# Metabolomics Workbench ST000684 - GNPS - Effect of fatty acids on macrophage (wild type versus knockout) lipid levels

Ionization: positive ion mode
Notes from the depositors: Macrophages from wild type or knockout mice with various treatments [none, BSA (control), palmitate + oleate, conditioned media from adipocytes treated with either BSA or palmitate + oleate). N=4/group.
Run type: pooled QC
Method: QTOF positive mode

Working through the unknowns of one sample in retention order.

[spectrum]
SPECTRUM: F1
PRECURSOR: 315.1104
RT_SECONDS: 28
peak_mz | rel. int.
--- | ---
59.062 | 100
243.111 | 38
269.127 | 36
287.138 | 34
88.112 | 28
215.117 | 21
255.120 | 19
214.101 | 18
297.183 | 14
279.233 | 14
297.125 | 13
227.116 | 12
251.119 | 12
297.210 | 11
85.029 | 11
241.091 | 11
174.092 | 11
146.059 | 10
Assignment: Low-mass fragments fit 88.112 C5H14N+, 85.029 C4H5O2+.

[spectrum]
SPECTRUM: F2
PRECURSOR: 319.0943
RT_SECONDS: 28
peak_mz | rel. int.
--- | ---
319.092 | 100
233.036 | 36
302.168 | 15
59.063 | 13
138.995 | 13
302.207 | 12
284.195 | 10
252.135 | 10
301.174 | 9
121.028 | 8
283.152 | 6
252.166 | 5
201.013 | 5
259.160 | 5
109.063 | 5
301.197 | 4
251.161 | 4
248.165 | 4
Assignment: Best ion formula, uncertain: C15H20KO5+. This ion alone may not settle the call.

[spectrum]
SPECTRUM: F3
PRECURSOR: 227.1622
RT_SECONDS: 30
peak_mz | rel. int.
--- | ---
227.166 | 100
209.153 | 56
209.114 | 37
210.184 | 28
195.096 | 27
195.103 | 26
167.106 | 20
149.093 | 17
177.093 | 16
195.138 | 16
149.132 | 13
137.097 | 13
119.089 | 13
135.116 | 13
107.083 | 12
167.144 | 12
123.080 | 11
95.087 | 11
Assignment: Low-mass fragments fit 149.132 C11H17+, 135.116 C10H15+.

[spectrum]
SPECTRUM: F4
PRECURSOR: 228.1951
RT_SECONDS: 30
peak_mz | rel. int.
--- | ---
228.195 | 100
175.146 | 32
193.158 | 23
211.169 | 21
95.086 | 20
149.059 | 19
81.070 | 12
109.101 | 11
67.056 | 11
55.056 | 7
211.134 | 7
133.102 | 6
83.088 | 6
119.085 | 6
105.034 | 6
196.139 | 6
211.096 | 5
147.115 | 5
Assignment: Ion formula C13H26NO2+; adduct and structure open.

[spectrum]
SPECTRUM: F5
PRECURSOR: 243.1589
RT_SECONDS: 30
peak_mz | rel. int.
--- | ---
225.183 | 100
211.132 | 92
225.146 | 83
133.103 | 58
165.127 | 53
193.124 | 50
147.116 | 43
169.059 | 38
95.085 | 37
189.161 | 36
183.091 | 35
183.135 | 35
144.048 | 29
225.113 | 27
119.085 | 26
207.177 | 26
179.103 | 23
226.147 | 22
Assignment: Precursor loses CH4O to 211.132. Low-mass fragments fit 95.085 C7H11+.

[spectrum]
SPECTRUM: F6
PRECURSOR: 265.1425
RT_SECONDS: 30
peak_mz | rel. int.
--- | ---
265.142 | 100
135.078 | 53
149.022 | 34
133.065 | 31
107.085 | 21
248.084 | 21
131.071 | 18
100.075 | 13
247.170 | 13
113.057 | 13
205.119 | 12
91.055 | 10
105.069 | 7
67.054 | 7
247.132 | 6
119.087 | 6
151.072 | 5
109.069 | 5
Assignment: Best ion formula, uncertain: C13H22NaO4+. This ion alone may not settle the call.
Fragment ions: 67.054: C5H7+; 91.055: C7H7+; 105.069: C8H9+; 107.085: C8H11+; 113.057: C4H10NaO2+; 131.071: C6H11O3+; 133.065: C9H9O+; 135.078: C7H12NaO+; 205.119: C11H18NaO2+ loss of C2H4O2; 265.142: precursor

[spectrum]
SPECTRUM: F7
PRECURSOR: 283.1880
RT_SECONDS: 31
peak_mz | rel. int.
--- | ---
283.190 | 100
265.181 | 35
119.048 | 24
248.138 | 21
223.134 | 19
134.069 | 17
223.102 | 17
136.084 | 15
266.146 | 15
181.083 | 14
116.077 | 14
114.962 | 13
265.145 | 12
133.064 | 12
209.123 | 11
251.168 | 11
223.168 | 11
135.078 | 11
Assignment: Unknown.

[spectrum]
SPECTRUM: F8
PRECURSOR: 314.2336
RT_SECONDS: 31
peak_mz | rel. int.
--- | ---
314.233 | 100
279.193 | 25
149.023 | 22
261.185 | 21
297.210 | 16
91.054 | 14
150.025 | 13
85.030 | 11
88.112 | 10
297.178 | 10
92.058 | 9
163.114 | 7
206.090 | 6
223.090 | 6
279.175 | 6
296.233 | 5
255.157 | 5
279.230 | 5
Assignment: Best ion formula, uncertain: C17H32NO4+. This spectrum alone may not be enough to confirm it.

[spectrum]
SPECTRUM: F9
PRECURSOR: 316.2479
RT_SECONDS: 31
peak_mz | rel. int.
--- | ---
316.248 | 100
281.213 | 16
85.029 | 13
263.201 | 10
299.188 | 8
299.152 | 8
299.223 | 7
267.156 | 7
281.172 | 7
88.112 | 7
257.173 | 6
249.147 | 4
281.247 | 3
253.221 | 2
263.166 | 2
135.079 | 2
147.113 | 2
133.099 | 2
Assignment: Ion formula C17H34NO4+; adduct and structure open.

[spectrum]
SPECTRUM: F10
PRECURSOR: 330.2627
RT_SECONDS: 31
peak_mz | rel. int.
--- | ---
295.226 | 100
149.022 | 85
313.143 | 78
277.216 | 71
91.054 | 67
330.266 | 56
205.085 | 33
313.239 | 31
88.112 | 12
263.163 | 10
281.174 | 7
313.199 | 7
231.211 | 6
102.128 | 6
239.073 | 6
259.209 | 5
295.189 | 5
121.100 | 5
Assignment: Precursor loses H2O + NH3 to 295.226. Low-mass fragments fit 121.100 C9H13+, 102.128 C6H16N+, 91.054 C7H7+, 88.112 C5H14N+. Commonly read as 91.054 (benzyl or tropylium), though other structures fit.

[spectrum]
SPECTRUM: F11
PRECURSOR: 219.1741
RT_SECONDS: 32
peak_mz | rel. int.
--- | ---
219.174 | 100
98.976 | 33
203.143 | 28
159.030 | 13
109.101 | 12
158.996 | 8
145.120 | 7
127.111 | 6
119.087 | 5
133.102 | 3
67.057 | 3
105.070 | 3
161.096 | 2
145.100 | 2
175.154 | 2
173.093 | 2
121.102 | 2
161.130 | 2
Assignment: C15H23O+; most likely C15H22O as [M+H]+. No structure assigned.

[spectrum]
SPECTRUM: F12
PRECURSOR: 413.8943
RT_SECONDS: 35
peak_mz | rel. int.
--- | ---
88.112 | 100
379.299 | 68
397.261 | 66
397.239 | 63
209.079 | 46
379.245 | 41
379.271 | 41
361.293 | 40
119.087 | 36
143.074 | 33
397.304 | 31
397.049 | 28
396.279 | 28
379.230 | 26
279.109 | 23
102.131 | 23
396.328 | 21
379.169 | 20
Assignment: Low-mass fragments fit 88.112 C5H14N+.

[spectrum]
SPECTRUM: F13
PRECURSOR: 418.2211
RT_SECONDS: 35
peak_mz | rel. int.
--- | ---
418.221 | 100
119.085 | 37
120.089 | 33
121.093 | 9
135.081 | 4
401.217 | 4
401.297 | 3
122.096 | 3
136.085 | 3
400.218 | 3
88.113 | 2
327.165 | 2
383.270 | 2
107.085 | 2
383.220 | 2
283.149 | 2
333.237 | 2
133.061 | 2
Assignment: Low-mass fragments fit 119.085 C9H11+, 107.085 C8H11+.

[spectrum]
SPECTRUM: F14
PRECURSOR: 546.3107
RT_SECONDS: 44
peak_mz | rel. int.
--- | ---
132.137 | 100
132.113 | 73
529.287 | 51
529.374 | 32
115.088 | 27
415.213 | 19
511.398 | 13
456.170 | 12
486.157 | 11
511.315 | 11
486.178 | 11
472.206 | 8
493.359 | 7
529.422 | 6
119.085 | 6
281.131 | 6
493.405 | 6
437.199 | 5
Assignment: Low-mass fragments fit 132.137 C7H18NO+, 132.113 C5H14N3O+, 119.085 C9H11+.

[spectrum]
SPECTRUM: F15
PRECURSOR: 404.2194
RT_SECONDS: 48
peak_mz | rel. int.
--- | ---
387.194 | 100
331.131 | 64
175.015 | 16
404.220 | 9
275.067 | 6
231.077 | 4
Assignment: Reads as metal adduct ion.

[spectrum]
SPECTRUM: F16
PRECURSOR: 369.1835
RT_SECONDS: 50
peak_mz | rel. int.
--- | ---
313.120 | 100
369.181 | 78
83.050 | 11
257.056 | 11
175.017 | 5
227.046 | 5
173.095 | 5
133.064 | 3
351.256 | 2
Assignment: Candidate ion formulas, none certain: C19H30O5P+, score 0.55. The first would be C19H29O5P as [M+H]+. Assuming C19H30O5P+: fragments: 313.120 C15H22O5P+, 257.056 C11H14O5P+, 227.046 C10H12O4P+, 173.095 C12H13O+, 83.050 C5H7O+. Precursor loses C4H8 to 313.120.

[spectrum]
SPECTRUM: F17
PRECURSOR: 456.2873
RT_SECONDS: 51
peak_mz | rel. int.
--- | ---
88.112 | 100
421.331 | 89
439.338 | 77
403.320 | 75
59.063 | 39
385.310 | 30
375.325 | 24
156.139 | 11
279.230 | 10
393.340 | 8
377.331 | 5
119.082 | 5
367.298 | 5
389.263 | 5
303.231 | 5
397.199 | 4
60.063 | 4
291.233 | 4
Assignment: Low-mass fragments fit 156.139 C9H18NO+, 88.112 C5H14N+.

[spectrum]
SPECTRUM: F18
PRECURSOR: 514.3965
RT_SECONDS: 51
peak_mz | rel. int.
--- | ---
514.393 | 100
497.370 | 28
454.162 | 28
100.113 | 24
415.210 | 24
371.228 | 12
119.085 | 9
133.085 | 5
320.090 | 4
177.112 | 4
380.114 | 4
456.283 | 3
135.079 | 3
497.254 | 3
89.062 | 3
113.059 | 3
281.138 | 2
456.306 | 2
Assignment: Best ion formula, uncertain: C25H56NO9+. A better scan would help confirm this.

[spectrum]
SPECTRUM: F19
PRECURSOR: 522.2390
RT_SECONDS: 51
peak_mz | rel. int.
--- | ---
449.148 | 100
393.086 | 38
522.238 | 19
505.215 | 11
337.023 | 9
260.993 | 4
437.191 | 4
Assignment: Candidate ion formulas, none certain: C27H37N3NaO4S+, score 0.16.

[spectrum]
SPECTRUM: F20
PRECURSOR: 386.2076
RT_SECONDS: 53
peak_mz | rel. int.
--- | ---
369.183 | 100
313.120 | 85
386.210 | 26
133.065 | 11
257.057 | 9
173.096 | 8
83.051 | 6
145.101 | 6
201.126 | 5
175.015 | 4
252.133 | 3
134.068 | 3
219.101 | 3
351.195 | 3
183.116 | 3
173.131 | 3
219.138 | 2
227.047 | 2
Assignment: Best ion formula, uncertain: C19H33NO5P+.
Fragment ions: 133.065: C9H9O+; 145.101: C11H13+; 173.096: C12H13O+; 175.015: C6H8O4P+; 257.057: C11H14O5P+; 313.120: C15H22O5P+ loss of C4H11N; 369.183: C19H30O5P+ loss of NH3; 386.210: precursor

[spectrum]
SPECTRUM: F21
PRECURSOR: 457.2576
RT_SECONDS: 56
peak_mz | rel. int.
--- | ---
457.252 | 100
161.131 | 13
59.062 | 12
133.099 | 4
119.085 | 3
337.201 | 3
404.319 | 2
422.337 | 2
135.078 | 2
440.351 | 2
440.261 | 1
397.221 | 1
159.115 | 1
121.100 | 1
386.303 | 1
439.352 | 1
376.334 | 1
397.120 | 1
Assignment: Low-mass fragments fit 121.100 C9H13+, 119.085 C9H11+.

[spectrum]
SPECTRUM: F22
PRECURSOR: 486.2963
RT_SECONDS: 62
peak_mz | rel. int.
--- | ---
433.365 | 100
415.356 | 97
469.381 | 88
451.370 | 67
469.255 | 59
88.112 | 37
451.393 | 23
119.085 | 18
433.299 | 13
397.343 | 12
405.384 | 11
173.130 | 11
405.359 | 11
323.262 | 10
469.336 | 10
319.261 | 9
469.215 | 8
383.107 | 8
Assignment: Low-mass fragments fit 119.085 C9H11+, 88.112 C5H14N+.

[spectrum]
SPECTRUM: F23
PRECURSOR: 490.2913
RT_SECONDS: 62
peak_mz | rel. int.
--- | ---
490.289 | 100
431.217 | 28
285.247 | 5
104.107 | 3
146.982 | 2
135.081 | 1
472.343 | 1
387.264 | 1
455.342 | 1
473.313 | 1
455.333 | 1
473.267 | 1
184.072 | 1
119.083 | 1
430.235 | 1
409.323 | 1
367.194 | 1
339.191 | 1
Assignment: Tentatively the lipid LPC 14:0 (C22H46NO7P, [M+Na]+).
Fragment ions: 104.107: C5H14NO+; 135.081: C9H11O+; 146.982: C2H5NaO4P+; 431.217: C19H37NaO7P+ loss of C3H9N; 490.289: precursor

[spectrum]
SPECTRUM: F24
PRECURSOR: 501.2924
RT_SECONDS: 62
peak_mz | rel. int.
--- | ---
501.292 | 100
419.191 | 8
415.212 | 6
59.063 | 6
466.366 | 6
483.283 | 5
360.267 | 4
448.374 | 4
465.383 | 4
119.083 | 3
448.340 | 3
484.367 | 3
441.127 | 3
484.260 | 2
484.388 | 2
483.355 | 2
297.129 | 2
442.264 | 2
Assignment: No annotation.

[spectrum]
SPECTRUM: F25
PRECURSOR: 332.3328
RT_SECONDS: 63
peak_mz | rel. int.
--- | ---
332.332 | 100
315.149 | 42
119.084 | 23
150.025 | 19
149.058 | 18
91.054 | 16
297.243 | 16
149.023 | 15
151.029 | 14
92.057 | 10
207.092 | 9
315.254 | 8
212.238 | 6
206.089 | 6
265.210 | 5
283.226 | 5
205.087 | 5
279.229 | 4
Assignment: Best ion formula, uncertain: C23H42N+.
